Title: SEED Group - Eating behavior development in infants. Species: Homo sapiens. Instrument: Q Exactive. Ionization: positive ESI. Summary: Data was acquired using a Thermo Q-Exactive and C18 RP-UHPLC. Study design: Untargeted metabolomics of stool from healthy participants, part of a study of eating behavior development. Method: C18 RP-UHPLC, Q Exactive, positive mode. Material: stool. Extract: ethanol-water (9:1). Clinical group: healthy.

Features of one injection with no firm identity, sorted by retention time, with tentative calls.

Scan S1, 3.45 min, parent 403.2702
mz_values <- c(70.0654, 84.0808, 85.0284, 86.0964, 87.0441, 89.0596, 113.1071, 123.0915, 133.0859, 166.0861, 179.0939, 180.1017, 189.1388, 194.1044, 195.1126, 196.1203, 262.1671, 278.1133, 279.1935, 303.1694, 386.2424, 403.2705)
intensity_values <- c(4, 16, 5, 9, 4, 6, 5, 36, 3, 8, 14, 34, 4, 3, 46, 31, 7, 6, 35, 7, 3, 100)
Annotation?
Candidate ion formulas, none certain: C22H35N4O3+ 0.85. The first would be C22H34N4O3 as [M+H]+. Assuming C22H35N4O3+: main product ions: 386.2424 C22H32N3O3+, 303.1694 C17H23N2O3+, 195.1126 C10H15N2O2+, 189.1388 C12H17N2+, 180.1017 C10H14NO2+, 166.0861 C9H12NO2+, 123.0915 C7H11N2+, 113.1071 C6H13N2+, 87.0441 C4H7O2+, 86.0964 C5H12N+, 85.0284 C4H5O2+, 84.0808 C5H10N+, 70.0654 C4H8N+.

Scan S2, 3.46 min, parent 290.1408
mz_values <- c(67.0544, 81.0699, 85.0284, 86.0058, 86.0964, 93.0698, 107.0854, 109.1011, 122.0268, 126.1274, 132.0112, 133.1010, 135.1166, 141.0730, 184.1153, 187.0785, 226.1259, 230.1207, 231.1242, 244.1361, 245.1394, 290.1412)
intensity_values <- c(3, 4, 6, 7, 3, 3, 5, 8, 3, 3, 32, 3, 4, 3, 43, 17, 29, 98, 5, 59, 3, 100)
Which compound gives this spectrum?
Likely formula C13H23NO4S ([M+H]+, ion C13H24NO4S+). Estimated probability 0.71.
Peaks: 290.1412 = C13H24NO4S+ precursor; 244.1361 = C12H22NO2S+ (loss of CH2O2); 230.1207 = C11H20NO2S+ (loss of C2H4O2); 226.1259 = C12H20NOS+ (loss of CH2O2 + H2O); 187.0785 = C9H15O2S+ (loss of C4H9NO2); 184.1153 = C10H18NS+ (loss of C3H6O4); 135.1166 = C10H15+ (loss of C3H9NO4S); 132.0112 = C4H6NO2S+ (loss of C9H18O2); 109.1011 = C8H13+ (loss of C5H11NO4S); 107.0854 = C8H11+ (loss of C5H13NO4S); 86.0058 = C3H4NS+; 85.0284 = C4H5O2+; 81.0699 = C6H9+

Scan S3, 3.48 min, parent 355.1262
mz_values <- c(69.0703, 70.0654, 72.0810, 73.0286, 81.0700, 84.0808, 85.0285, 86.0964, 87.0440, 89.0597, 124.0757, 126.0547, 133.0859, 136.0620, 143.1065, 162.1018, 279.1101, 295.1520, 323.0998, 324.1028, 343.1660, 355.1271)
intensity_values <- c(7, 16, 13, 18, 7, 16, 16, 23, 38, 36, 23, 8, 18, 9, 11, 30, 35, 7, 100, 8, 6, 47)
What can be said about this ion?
Tentative composition C17H20N2NaO5+. Another ion of the same compound would help confirm this. Estimated probability 0.59.
Peaks: 355.1271 = C17H20N2NaO5+ precursor; 323.0998 = C16H16N2NaO4+ (loss of CH4O); 279.1101 = C15H16N2NaO2+ (loss of C2H4O3); 143.1065 = C8H15O2+; 126.0547 = C6H8NO2+; 124.0757 = C7H10NO+; 87.0440 = C4H7O2+; 86.0964 = C5H12N+; 85.0285 = C4H5O2+; 84.0808 = C5H10N+; 81.0700 = C6H9+; 73.0286 = C3H5O2+; 72.0810 = C4H10N+; 70.0654 = C4H8N+; 69.0703 = C5H9+

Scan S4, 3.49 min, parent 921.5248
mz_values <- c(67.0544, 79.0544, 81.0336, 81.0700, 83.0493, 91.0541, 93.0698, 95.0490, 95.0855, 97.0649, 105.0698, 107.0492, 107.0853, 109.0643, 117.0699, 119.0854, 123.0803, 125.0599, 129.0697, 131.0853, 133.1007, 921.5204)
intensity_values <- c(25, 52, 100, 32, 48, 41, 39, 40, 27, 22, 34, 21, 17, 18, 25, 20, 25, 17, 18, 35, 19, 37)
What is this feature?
[M+Na]+ of C40H82O21; best candidate, uncertain: OCCOCCOCCOCCOCCOCCOCCOCCOCCOCCOCCOCCOCCOCCOCCOCCOCCOCCOCCOCCO. A better scan would help confirm this. Estimated probability 0.60.
Ranked candidates for C40H82O21 [M+Na]+: OCCOCCOCCOCCOCCOCCOCCOCCOCCOCCOCCOCCOCCOCCOCCOCCOCCOCCOCCOCCO (0.60); other (0.40)
Peaks: 921.5204 = C40H82NaO21+ precursor; 131.0853 = C10H11+; 129.0697 = C10H9+; 125.0599 = C7H9O2+; 123.0803 = C8H11O+; 119.0854 = C9H11+; 117.0699 = C9H9+; 109.0643 = C7H9O+; 107.0853 = C8H11+; 107.0492 = C7H7O+; 105.0698 = C8H9+; 97.0649 = C6H9O+; 95.0855 = C7H11+; 95.0490 = C6H7O+; 93.0698 = C7H9+; 91.0541 = C7H7+; 83.0493 = C5H7O+; 81.0700 = C6H9+; 81.0336 = C5H5O+; 79.0544 = C6H7+; 67.0544 = C5H7+

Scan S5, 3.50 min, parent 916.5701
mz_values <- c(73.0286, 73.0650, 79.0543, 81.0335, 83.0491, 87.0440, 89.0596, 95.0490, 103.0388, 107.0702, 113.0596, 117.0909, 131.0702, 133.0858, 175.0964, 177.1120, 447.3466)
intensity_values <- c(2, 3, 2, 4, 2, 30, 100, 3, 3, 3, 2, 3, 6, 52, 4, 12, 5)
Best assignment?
[M+NH4]+ of C40H82O21, probably OCCOCCOCCOCCOCCOCCOCCOCCOCCOCCOCCOCCOCCOCCOCCOCCOCCOCCOCCOCCO. Estimated probability 0.76.
Ranked candidates for C40H82O21 [M+NH4]+: OCCOCCOCCOCCOCCOCCOCCOCCOCCOCCOCCOCCOCCOCCOCCOCCOCCOCCOCCOCCO (0.76); other (0.24)
Peaks: 447.3466 = C28H47O4+; 177.1120 = C8H17O4+; 175.0964 = C8H15O4+; 131.0702 = C6H11O3+; 89.0596 = C4H9O2+; 87.0440 = C4H7O2+; 81.0335 = C5H5O+

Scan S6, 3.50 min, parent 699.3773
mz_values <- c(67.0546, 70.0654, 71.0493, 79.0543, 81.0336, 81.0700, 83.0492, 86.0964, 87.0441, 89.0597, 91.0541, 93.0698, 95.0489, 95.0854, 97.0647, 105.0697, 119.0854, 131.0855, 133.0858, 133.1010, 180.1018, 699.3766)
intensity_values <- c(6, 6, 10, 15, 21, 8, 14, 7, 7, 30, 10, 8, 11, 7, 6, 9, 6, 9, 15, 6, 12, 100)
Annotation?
Fragments with one fitting formula: 131.0855 C10H11+, 119.0854 C9H11+, 105.0697 C8H9+, 97.0647 C6H9O+, 95.0854 C7H11+, 95.0489 C6H7O+, 93.0698 C7H9+, 91.0541 C7H7+, 89.0597 C4H9O2+, 87.0441 C4H7O2+, 86.0964 C5H12N+, 83.0492 C5H7O+, 81.0700 C6H9+, 81.0336 C5H5O+, 79.0543 C6H7+, 71.0493 C4H7O+, 70.0654 C4H8N+, 67.0546 C5H7+. Often a marker: 91.0541 (benzyl or tropylium), 89.0597 (polyethylene glycol unit), 86.0964 (leucine or isoleucine immonium); isomers are possible.

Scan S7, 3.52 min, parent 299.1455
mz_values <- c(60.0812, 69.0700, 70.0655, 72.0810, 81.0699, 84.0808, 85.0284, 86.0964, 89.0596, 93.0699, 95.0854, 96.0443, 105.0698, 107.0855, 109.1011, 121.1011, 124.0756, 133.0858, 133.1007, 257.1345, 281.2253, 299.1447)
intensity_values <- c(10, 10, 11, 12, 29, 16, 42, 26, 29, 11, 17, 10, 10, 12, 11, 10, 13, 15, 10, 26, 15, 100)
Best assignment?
Mass differences fit C2H2O to 257.1345. Fragments with one fitting formula: 121.1011 C9H13+, 109.1011 C8H13+, 107.0855 C8H11+, 105.0698 C8H9+, 96.0443 C5H6NO+, 95.0854 C7H11+, 93.0699 C7H9+, 89.0596 C4H9O2+, 86.0964 C5H12N+, 85.0284 C4H5O2+, 84.0808 C5H10N+, 81.0699 C6H9+, 72.0810 C4H10N+, 70.0655 C4H8N+, 69.0700 C5H9+, 60.0812 C3H10N+. Often a marker: 89.0596 (polyethylene glycol unit), 86.0964 (leucine or isoleucine immonium), 85.0284 (the acylcarnitine marker); isomers are possible.

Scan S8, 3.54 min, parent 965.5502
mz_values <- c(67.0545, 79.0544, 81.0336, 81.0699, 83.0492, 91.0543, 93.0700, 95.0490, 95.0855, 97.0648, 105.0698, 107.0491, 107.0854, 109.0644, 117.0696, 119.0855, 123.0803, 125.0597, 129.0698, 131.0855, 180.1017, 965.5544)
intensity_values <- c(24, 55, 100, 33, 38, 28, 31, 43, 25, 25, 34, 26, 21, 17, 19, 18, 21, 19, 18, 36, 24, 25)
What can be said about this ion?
Likely formula C22H42O11 ([2M+H]+, ion C44H85O22+). Another ion of the same compound would help confirm this. Estimated probability 0.71.
Peaks: 965.5544 = C44H85O22+ precursor; 131.0855 = C10H11+; 129.0698 = C10H9+; 125.0597 = C7H9O2+; 123.0803 = C8H11O+; 119.0855 = C9H11+; 117.0696 = C9H9+; 109.0644 = C7H9O+; 107.0854 = C8H11+; 107.0491 = C7H7O+; 105.0698 = C8H9+; 97.0648 = C6H9O+; 95.0855 = C7H11+; 95.0490 = C6H7O+; 93.0700 = C7H9+; 91.0543 = C7H7+; 83.0492 = C5H7O+; 81.0699 = C6H9+; 81.0336 = C5H5O+; 79.0544 = C6H7+; 67.0545 = C5H7+

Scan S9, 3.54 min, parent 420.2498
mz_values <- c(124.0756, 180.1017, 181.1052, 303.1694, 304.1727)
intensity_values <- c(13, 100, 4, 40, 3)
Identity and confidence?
Tentative composition C22H34N3O5+. A better scan would help confirm this. Estimated probability 0.53.
Peaks: 303.1694 = C17H23N2O3+ (loss of C5H11NO2); 180.1017 = C10H14NO2+; 124.0756 = C7H10NO+

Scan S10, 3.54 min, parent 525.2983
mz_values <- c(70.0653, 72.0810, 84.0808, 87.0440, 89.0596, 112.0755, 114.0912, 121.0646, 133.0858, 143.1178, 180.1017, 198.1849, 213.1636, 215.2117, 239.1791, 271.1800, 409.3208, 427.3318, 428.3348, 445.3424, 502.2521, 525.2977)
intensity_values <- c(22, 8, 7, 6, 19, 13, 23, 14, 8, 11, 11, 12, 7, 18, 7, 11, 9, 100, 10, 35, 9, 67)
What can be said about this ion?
Tentative composition C27H45N2O6S+. Likely class: Steroids and steroid derivatives. Estimated probability 0.80.
Peaks: 525.2977 = C27H45N2O6S+ precursor; 445.3424 = C27H45N2O3+ (loss of SO3); 427.3318 = C27H43N2O2+ (loss of H2O4S); 271.1800 = C17H23N2O+; 239.1791 = C18H23+; 215.2117 = C12H27N2O+; 213.1636 = C16H21+; 198.1849 = C12H24NO+; 180.1017 = C10H14NO2+; 143.1178 = C7H15N2O+; 121.0646 = C8H9O+; 114.0912 = C6H12NO+; 112.0755 = C6H10NO+; 87.0440 = C4H7O2+; 84.0808 = C5H10N+; 72.0810 = C4H10N+; 70.0653 = C4H8N+

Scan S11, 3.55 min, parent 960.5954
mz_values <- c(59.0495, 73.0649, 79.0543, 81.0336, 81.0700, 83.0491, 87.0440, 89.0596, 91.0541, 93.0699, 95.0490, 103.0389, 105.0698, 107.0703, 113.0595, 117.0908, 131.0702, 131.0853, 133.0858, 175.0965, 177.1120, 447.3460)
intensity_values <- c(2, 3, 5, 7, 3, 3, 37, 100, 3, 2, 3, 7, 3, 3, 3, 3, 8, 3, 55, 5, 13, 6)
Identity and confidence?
[M+NH4]+ of C42H86O22, probably OCCOCCOCCOCCOCCOCCOCCOCCOCCOCCOCCOCCOCCOCCOCCOCCOCCOCCOCCOCCOCCO. A better scan would help confirm this. Estimated probability 0.71.
Ranked candidates for C42H86O22 [M+NH4]+: OCCOCCOCCOCCOCCOCCOCCOCCOCCOCCOCCOCCOCCOCCOCCOCCOCCOCCOCCOCCOCCO (0.71); other (0.29)
Peaks: 447.3460 = C28H47O4+; 177.1120 = C8H17O4+; 175.0965 = C8H15O4+; 131.0702 = C6H11O3+; 103.0389 = C4H7O3+; 89.0596 = C4H9O2+; 87.0440 = C4H7O2+; 81.0336 = C5H5O+; 79.0543 = C6H7+

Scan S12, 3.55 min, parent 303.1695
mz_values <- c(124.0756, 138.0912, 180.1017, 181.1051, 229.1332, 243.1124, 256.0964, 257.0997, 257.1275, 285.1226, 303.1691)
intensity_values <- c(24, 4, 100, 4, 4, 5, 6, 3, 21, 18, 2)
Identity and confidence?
Tentative composition C17H23N2O3+. Estimated probability 0.75.
Peaks: 303.1691 = C17H23N2O3+ precursor; 257.1275 = C15H17N2O2+ (loss of C2H6O); 243.1124 = C14H15N2O2+ (loss of C3H8O); 180.1017 = C10H14NO2+ (loss of C7H9NO); 138.0912 = C8H12NO+ (loss of C9H11NO2); 124.0756 = C7H10NO+ (loss of C10H13NO2)

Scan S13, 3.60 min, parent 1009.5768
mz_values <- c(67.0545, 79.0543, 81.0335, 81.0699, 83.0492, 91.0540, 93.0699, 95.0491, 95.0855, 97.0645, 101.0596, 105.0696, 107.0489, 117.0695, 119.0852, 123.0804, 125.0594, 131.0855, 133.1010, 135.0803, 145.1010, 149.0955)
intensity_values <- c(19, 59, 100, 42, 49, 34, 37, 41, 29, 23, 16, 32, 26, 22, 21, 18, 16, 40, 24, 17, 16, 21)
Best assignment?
[M+Na]+ of C44H90O23; best candidate, uncertain: OCCOCCOCCOCCOCCOCCOCCOCCOCCOCCOCCOCCOCCOCCOCCOCCOCCOCCOCCOCCOCCOCCO. Another ion of the same compound would help confirm this. Estimated probability 0.59.
Peaks: 149.0955 = C10H13O+; 145.1010 = C11H13+; 135.0803 = C9H11O+; 131.0855 = C10H11+; 125.0594 = C7H9O2+; 123.0804 = C8H11O+; 119.0852 = C9H11+; 117.0695 = C9H9+; 107.0489 = C7H7O+; 105.0696 = C8H9+; 101.0596 = C5H9O2+; 97.0645 = C6H9O+; 95.0855 = C7H11+; 95.0491 = C6H7O+; 93.0699 = C7H9+; 91.0540 = C7H7+; 83.0492 = C5H7O+; 81.0699 = C6H9+; 81.0335 = C5H5O+; 79.0543 = C6H7+; 67.0545 = C5H7+

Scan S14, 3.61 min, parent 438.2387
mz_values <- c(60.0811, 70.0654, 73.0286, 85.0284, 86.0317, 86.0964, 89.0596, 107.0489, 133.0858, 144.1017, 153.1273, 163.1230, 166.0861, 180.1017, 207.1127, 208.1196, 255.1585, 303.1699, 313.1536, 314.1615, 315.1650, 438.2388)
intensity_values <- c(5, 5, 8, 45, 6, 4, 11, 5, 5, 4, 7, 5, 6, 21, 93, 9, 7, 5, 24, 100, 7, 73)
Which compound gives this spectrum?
Fragments with one fitting formula: 153.1273 C10H17O+, 107.0489 C7H7O+, 89.0596 C4H9O2+, 85.0284 C4H5O2+, 73.0286 C3H5O2+. Often a marker: 85.0284 (the acylcarnitine marker); isomers are possible. Candidate ion formulas, none certain: C25H32N3O4+ 0.37.

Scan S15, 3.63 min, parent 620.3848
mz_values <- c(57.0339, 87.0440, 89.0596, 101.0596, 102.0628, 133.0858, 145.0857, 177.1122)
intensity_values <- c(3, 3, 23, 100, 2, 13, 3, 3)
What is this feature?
[M+NH4]+ of C27H54O14; best candidate, uncertain: CCOC(=O)CCOCCOCCOCCOCCOCCOCCOCCOCCOCCOCCOCCO. Estimated probability 0.52.
Ranked candidates for C27H54O14 [M+NH4]+: CCOC(=O)CCOCCOCCOCCOCCOCCOCCOCCOCCOCCOCCOCCO (0.52); CCC(=O)OCCOCCOCCOCCOCCOCCOCCOCCOCCOCCOCCOCCO (in silico) (0.03); other (0.45)
Peaks: 101.0596 = C5H9O2+; 89.0596 = C4H9O2+

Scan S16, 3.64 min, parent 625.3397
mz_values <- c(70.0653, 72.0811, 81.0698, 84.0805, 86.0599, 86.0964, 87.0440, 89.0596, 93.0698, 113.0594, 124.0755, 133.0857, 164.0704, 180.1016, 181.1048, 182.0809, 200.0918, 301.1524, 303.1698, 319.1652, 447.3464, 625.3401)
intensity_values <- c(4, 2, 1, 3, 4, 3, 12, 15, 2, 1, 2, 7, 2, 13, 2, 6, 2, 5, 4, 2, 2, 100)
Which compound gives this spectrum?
Fragments with one fitting formula: 124.0755 C7H10NO+, 113.0594 C6H9O2+, 93.0698 C7H9+, 89.0596 C4H9O2+, 87.0440 C4H7O2+, 86.0964 C5H12N+, 86.0599 C4H8NO+, 84.0805 C5H10N+, 81.0698 C6H9+, 72.0811 C4H10N+, 70.0653 C4H8N+. Often a marker: 89.0596 (polyethylene glycol unit), 86.0964 (leucine or isoleucine immonium), 84.0805 (lysine or pipecolate immonium); isomers are possible.

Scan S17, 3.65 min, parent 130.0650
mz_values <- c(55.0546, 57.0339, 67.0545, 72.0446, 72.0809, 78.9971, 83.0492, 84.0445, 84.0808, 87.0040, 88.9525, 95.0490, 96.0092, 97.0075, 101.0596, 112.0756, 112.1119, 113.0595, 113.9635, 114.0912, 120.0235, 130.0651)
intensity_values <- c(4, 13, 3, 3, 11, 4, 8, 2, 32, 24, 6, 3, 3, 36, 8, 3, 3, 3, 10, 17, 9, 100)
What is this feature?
Tentative composition C9H8N+. May be an in-source fragment. Much of the strong signal is not assigned to this ion.

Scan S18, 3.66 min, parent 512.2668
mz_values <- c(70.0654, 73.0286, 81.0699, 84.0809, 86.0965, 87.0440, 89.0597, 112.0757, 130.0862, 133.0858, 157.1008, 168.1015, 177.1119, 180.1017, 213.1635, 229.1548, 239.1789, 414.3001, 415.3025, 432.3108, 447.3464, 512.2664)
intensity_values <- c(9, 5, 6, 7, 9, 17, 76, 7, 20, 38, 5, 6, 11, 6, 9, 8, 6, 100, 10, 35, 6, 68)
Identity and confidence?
Tentative composition C26H42NO7S+. Estimated probability 0.61.
Ranked candidates: CC(CCC(=O)NCC(=O)O)C1CCC2C3CC=C4CC(OS(=O)(=O)O)CCC4(C)C3CCC12C as [M+H]+ (0.15); glycodeoxycholic acid 3-sulfate, CC(CCC(=O)NCC(=O)O)C1CCC2C3CCC4CC(OS(=O)(=O)O)CCC4(C)C3CC(O)C12C as [M+H-H2O]+ (0.05); other (0.80)
Peaks: 512.2664 = C26H42NO7S+ precursor; 432.3108 = C26H42NO4+ (loss of SO3); 414.3001 = C26H40NO3+ (loss of H2O4S); 239.1789 = C18H23+; 213.1635 = C16H21+; 180.1017 = C10H14NO2+; 168.1015 = C9H14NO2+; 157.1008 = C12H13+; 130.0862 = C6H12NO2+; 112.0757 = C6H10NO+; 87.0440 = C4H7O2+; 86.0965 = C5H12N+; 84.0809 = C5H10N+; 81.0699 = C6H9+; 73.0286 = C3H5O2+; 70.0654 = C4H8N+

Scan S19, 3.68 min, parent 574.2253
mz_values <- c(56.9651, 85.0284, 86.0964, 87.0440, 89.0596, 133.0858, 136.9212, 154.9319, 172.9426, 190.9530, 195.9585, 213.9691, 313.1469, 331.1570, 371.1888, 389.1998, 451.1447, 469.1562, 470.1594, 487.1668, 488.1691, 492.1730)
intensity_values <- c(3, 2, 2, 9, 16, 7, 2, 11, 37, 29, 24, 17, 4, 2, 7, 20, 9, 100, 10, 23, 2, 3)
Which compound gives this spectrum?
Fragments with one fitting formula: 89.0596 C4H9O2+, 87.0440 C4H7O2+. Often a marker: 89.0596 (polyethylene glycol unit); isomers are possible.

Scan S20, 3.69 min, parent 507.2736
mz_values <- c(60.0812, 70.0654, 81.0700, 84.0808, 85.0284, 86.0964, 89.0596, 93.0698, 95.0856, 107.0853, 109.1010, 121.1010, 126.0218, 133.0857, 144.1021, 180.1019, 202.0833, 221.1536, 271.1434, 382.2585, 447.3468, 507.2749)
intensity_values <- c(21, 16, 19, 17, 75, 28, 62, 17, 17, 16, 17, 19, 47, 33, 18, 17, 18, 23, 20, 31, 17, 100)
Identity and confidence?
Likely formula C23H42N2O8S ([M+H]+, ion C23H43N2O8S+). A better scan would help confirm this. Estimated probability 0.72.
Peaks: 507.2749 = C23H43N2O8S+ precursor; 382.2585 = C21H36NO5+ (loss of C2H7NO3S); 271.1434 = C16H19N2O2+; 221.1536 = C14H21O2+; 180.1019 = C10H14NO2+; 144.1021 = C7H14NO2+; 126.0218 = C2H8NO3S+; 121.1010 = C9H13+; 109.1010 = C8H13+; 107.0853 = C8H11+; 95.0856 = C7H11+; 93.0698 = C7H9+; 89.0596 = C4H9O2+; 86.0964 = C5H12N+; 85.0284 = C4H5O2+; 84.0808 = C5H10N+; 81.0700 = C6H9+; 70.0654 = C4H8N+; 60.0812 = C3H10N+

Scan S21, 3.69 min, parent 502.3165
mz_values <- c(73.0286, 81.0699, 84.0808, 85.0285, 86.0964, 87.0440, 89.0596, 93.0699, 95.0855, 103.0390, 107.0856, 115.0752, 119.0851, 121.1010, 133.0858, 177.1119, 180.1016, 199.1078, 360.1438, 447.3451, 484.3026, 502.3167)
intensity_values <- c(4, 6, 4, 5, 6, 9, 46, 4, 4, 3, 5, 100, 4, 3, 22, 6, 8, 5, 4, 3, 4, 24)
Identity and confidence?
Tentative composition C29H44NO6+. A better scan would help confirm this. Estimated probability 0.73.
Peaks: 502.3167 = C29H44NO6+ precursor; 180.1016 = C10H14NO2+; 119.0851 = C9H11+; 115.0752 = C6H11O2+; 107.0856 = C8H11+; 87.0440 = C4H7O2+; 86.0964 = C5H12N+; 85.0285 = C4H5O2+; 84.0808 = C5H10N+; 81.0699 = C6H9+

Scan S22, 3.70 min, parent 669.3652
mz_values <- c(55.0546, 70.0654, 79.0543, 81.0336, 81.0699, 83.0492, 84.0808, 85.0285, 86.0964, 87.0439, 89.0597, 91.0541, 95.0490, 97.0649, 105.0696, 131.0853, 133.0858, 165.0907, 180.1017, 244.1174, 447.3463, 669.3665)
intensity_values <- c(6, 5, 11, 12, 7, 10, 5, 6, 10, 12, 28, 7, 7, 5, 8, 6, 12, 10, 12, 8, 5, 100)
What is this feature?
Fragments with one fitting formula: 131.0853 C10H11+, 105.0696 C8H9+, 97.0649 C6H9O+, 95.0490 C6H7O+, 91.0541 C7H7+, 89.0597 C4H9O2+, 87.0439 C4H7O2+, 86.0964 C5H12N+, 85.0285 C4H5O2+, 84.0808 C5H10N+, 83.0492 C5H7O+, 81.0699 C6H9+, 81.0336 C5H5O+, 79.0543 C6H7+, 70.0654 C4H8N+, 55.0546 C4H7+. Often a marker: 91.0541 (benzyl or tropylium), 89.0597 (polyethylene glycol unit), 86.0964 (leucine or isoleucine immonium); isomers are possible.
